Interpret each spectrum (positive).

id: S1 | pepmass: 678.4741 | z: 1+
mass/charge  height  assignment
75.0266  100
89.0600  70  C4H9O2+
93.0369  23
117.0732  40
133.0860  29  C6H13O3+
247.2042  40  C17H27O+
286.2188  39
291.2312  32  C19H31O2+
304.2292  76
315.1937  64  C20H27O3+
//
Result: Composition C35H68NO11+; not identified further. Class: Phenol ethers. Confidence 0.91. Eluted at 582 s.

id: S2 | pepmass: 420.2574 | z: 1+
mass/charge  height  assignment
95.0859  53  C7H11+
157.0859  40  C8H13O3+
171.1016  45  C9H15O3+
213.1116  54  C11H17O4+
215.1271  57  C11H19O4+
227.1263  100  C12H19O4+
229.1438  38  C12H21O4+
231.1227  35  C11H19O5+
245.1365  51  C12H21O5+
385.2228  33  C20H33O7+ loss of H2O + NH3
//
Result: Best ion formula, uncertain: C20H38NO8+. Eluted at 510 s.

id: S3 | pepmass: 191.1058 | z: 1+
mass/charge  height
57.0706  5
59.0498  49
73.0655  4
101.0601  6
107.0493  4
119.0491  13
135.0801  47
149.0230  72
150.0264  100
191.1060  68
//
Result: Best ion formula, uncertain: C12H15O2+. May be an in-source fragment. Eluted at 567 s.

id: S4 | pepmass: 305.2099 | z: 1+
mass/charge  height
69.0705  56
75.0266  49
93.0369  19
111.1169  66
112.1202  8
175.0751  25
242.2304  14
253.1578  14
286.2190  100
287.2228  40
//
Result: Best ion formula, uncertain: C19H29O3+. This scan alone may not settle the call. Eluted at 531 s.

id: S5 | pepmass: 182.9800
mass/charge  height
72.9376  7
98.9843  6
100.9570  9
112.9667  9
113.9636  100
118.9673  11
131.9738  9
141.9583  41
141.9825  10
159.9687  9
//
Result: Likely inorganic or metal-containing ion. Confidence 0.80. Eluted at 854 s.

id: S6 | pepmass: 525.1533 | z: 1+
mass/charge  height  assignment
75.0265  7
89.0600  12
97.1017  6  C7H13+
148.8176  6
165.0180  62  C8H5O4+
183.0283  53  C8H7O5+
269.0805  100  C16H13O4+
270.0830  6
426.1883  6
443.3106  6
//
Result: Likely formula C31H24O8 ([M+H]+, ion C31H25O8+). Confidence 0.85. Eluted at 622 s.
Structure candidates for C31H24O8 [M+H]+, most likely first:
O=C(C=Cc1ccccc1)c1c(O)cc(O)c(Cc2c(O)cc(O)c(C(=O)C=Cc3ccccc3)c2O)c1O 0.48
O=C1CC(c2ccccc2)Oc2c(Cc3c(O)cc(O)c4c3OC(c3ccccc3)CC4=O)c(O)cc(O)c21 (in silico) 0.03
O=C1CC(c2ccccc2)Oc2cc(O)c(Cc3c(O)cc(O)c4c3OC(c3ccccc3)CC4=O)c(O)c21 (in silico) 0.03
not listed 0.46

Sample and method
Listed for the study as a whole: Bacteria, Fungi
Instrument: Q Exactive Plus
Preparation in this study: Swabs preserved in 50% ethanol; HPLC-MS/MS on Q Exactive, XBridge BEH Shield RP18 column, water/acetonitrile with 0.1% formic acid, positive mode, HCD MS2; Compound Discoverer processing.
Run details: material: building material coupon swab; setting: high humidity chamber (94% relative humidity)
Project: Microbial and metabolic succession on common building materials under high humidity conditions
